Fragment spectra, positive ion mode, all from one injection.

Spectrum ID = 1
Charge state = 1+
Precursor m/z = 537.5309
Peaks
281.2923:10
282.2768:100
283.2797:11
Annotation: Tentatively N-[2-(hexadecanoylamino)ethyl]hexadecanamide, CCCCCCCCCCCCCCCC(=O)NCCNC(=O)CCCCCCCCCCCCCCC or a related isomer (C34H68N2O2, [M+H]+). Likely class: Fatty Acyls. (p = 0.67). Eluted at 1229 s. Collision energy 41.
Peak assignments: 281.2923: C18H37N2+ | 282.2768: C18H36NO+
Candidates for C34H68N2O2 [M+H]+, with the chance of each: N-[2-(hexadecanoylamino)ethyl]hexadecanamide, CCCCCCCCCCCCCCCC(=O)NCCNC(=O)CCCCCCCCCCCCCCC, p=67% | other, p=33%

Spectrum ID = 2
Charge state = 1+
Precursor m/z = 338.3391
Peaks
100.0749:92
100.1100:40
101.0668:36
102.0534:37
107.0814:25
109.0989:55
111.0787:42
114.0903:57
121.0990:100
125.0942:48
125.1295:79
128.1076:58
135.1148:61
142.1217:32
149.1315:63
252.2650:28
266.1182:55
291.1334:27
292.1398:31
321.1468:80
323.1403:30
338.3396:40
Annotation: Ion formula probably C22H44NO+. Some main peaks are unassigned, so the spectrum may be mixed. Eluted at 1233 s. Collision energy 24.6.

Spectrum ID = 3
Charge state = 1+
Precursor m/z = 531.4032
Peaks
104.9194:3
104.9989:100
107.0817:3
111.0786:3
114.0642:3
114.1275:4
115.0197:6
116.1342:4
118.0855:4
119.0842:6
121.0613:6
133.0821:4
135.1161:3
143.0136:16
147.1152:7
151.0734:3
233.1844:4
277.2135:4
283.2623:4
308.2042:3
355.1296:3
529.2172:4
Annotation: Fragments with one fitting formula: 147.1152 C11H15+, 119.0842 C9H11+. Tentative formulas, best first: C30H59O5S+, score 0.09. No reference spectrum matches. Eluted at 1235 s. Collision energy 40.

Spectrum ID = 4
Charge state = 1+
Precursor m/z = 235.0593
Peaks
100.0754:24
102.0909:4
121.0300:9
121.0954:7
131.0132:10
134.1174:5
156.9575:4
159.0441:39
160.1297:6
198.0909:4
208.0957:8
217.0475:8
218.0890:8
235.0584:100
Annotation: Losses from the precursor: H2O to 217.0475. No confident formula. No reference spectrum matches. Eluted at 1237 s. Collision energy 16.

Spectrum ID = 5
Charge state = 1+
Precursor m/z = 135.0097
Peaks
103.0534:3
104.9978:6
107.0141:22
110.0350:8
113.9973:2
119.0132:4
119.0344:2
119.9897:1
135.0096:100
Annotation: Losses from the precursor: CO to 107.0141, CH2O to 104.9978. No confident formula. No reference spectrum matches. Eluted at 1238 s. Collision energy 8.

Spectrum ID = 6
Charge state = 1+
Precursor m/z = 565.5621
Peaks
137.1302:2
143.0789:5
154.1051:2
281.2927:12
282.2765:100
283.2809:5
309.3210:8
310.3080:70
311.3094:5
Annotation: Likely N-[2-(hexadecanoylamino)ethyl]octadecanamide, CCCCCCCCCCCCCCCCCC(=O)NCCNC(=O)CCCCCCCCCCCCCCC or a close isomer (C36H72N2O2, [M+H]+). (p = 0.72). Eluted at 1238 s. Collision energy 43.
Peak assignments: 143.0789: C6H11N2O2+ | 281.2927: C18H37N2+ | 282.2765: C18H36NO+
Candidates for C36H72N2O2 [M+H]+, with the chance of each: N-[2-(hexadecanoylamino)ethyl]octadecanamide, CCCCCCCCCCCCCCCCCC(=O)NCCNC(=O)CCCCCCCCCCCCCCC, p=72% | other, p=28%

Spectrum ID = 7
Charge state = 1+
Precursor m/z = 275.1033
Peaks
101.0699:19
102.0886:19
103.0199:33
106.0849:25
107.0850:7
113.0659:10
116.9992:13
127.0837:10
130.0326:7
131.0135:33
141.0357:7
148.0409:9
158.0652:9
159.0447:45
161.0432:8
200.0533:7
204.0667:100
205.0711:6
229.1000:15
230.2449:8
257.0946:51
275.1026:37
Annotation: Fragments with one fitting formula: 106.0849 C4H12NO2+, 101.0699 C4H9N2O+. No confident formula. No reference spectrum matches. Eluted at 1243 s. Collision energy 20.

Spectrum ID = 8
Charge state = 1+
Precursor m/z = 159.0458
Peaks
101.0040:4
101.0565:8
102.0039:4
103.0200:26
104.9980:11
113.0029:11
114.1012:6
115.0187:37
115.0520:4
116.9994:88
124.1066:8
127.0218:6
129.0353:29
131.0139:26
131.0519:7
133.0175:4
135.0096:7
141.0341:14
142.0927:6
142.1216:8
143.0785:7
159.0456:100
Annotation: Losses from the precursor: H2O to 141.0341, C2H4 to 131.0139, CH2O to 129.0353, C3H6 to 116.9994. No confident formula. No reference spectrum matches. Eluted at 1245 s. Collision energy 10.

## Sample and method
Sample origin: Homo sapiens
Mass spectrometer: Agilent 6550 QTOF
Method: HILIC positive mode
Clinical group: unexplained infertility
Material: follicular fluid
Sample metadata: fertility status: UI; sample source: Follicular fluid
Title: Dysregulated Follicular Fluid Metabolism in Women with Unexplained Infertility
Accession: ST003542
